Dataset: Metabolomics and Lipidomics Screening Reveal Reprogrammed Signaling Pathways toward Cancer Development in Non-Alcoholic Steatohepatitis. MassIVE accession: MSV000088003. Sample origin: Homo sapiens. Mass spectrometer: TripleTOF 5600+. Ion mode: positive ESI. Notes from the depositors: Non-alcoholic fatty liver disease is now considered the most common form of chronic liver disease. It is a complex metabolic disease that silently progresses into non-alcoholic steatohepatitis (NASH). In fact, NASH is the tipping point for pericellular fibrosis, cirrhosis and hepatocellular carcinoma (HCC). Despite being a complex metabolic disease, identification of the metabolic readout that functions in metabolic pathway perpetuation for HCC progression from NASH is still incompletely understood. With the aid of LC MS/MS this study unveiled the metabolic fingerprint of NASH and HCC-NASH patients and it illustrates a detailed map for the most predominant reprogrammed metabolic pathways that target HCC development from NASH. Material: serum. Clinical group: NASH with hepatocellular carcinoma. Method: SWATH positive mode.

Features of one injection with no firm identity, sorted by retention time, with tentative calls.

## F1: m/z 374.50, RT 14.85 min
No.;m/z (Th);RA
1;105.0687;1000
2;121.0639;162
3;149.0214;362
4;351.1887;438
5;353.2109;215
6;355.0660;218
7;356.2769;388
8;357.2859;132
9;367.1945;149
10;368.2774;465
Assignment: Reads as siloxane background ion. This scan alone may not settle the call.

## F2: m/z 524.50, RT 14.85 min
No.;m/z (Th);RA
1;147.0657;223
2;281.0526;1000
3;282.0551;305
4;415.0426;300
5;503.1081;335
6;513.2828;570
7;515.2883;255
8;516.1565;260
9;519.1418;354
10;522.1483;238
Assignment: Reads as siloxane background ion. This scan alone may not settle the call.

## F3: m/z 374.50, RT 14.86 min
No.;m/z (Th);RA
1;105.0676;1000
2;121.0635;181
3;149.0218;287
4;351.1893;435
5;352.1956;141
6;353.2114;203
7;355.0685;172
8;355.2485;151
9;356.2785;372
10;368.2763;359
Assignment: Reads as siloxane background ion. This scan alone may not settle the call.

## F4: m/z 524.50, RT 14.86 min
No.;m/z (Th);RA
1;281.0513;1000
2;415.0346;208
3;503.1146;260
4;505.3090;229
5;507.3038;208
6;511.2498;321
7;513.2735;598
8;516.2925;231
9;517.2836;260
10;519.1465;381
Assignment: Reads as siloxane background ion. This scan alone may not settle the call.

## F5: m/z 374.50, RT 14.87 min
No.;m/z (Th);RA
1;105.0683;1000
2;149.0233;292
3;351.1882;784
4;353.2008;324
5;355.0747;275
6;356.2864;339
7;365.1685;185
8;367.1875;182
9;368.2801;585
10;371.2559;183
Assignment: Reads as siloxane background ion. This scan alone may not settle the call.

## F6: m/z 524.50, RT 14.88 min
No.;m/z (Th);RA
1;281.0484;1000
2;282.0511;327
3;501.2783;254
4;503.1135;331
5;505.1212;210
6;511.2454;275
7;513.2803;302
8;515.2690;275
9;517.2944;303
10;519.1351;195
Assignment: Reads as siloxane background ion. This scan alone may not settle the call.

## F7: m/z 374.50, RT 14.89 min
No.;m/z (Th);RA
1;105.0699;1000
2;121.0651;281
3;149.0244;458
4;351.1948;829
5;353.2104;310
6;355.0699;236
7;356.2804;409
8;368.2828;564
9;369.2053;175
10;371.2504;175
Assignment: Reads as siloxane background ion. This scan alone may not settle the call.

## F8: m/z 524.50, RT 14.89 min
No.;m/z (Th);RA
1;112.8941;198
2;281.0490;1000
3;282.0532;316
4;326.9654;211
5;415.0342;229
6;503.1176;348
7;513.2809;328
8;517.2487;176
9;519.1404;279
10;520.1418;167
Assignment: Reads as siloxane background ion. This scan alone may not settle the call.

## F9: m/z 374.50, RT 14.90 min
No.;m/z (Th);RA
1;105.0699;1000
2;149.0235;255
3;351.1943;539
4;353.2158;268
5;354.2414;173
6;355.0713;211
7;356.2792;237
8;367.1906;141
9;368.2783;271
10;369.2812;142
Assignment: Reads as siloxane background ion. This scan alone may not settle the call.

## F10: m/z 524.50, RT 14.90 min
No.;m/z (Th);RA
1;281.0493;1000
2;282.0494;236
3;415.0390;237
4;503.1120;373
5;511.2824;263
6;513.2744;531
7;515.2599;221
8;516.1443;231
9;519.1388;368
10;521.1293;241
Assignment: Reads as siloxane background ion. This scan alone may not settle the call.

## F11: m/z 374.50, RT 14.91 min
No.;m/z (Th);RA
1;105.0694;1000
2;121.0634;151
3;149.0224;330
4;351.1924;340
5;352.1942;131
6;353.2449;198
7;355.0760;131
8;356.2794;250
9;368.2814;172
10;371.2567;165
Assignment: Reads as siloxane background ion. This scan alone may not settle the call.

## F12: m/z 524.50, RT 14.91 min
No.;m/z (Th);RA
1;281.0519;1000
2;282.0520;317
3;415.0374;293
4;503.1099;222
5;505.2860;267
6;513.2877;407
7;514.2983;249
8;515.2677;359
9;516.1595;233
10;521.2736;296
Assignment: Reads as siloxane background ion. This scan alone may not settle the call.

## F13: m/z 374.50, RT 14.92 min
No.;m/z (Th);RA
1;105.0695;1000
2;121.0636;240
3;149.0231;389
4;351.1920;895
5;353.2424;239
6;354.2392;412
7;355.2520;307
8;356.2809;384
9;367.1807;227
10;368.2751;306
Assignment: Reads as siloxane background ion. This scan alone may not settle the call.

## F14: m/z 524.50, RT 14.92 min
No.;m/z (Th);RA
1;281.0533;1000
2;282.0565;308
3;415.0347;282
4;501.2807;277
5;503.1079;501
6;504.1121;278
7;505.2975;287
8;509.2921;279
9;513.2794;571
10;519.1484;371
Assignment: Reads as siloxane background ion. This scan alone may not settle the call.

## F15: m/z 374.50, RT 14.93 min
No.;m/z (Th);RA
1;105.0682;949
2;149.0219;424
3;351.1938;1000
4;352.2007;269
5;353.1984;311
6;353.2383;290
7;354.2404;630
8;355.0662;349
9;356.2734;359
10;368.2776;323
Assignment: Reads as siloxane background ion. This scan alone may not settle the call.
